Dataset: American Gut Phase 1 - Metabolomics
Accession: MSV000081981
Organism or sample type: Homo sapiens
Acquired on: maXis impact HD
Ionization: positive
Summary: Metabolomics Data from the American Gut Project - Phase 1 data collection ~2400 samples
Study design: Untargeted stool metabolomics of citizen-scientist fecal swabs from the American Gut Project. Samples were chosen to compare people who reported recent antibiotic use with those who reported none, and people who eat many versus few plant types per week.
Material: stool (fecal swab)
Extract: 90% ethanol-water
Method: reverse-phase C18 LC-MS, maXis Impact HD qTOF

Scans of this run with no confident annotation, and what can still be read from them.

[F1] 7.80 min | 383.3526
**++++ (>60%)** 109.101 [C8H13+]
**+++ (25-60%)** 338.342
**++ (5-25%)** 109.063, 110.109, 137.130, 153.124, 240.227, 282.304, 307.127, 321.315 [C22H41O+ (loss of C2H6O2)], 336.323, 365.342 [C24H45O2+ (loss of H2O)], 381.307
**+ (<5%)** 98.104, 149.133, 200.187, 209.155, 268.254
Annotation: Tentative composition C24H47O3+.

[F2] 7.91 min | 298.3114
**++++ (>60%)** 256.262 [C16H34NO+ (loss of C3H6)]
**++ (5-25%)** 257.264
**+ (<5%)** 85.064, 88.074, 99.044, 111.116, 197.235, 258.263, 262.898, 296.288
Annotation: Likely formula C19H39NO ([M+H]+, ion C19H40NO+). A better scan would help confirm this.

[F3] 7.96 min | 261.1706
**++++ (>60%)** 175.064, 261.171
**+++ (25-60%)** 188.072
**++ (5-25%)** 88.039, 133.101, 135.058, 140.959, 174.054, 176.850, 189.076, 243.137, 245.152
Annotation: No confident match or formula.
